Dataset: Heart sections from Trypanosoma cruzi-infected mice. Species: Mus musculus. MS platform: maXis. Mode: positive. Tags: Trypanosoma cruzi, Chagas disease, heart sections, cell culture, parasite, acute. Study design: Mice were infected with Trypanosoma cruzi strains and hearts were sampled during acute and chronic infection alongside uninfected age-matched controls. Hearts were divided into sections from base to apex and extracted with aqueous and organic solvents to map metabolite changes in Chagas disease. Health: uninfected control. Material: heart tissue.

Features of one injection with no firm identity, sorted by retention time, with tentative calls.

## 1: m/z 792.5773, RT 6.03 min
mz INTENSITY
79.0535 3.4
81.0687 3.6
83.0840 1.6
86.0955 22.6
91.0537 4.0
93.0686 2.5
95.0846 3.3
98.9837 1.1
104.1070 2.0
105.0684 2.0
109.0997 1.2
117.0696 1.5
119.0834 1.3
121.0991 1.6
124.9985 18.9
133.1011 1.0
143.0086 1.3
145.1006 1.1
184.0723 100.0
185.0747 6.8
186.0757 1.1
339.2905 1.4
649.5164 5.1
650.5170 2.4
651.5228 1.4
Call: Probably PC 34:1;O2, C42H82NO10P, as [M+H]+. (p = 0.90)

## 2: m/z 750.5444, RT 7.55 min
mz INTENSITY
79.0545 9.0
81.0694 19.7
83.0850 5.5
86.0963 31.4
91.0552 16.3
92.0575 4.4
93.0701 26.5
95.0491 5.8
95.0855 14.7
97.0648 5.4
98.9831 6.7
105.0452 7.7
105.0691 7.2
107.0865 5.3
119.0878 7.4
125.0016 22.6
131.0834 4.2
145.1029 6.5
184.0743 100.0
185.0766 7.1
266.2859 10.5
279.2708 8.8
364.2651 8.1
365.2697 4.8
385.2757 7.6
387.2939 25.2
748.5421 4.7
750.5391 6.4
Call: Ion formula probably C43H77NO7P+. (p = 0.87)

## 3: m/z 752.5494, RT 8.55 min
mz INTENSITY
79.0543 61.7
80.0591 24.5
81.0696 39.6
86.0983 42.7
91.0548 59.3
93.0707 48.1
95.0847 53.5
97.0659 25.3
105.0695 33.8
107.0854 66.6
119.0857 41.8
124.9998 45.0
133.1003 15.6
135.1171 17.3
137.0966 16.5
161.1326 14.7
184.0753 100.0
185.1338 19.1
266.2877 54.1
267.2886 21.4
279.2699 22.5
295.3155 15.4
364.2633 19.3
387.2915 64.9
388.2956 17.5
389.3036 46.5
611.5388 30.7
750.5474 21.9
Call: Ion formula probably C43H79NO7P+. This scan alone may not settle the call. (p = 0.83)
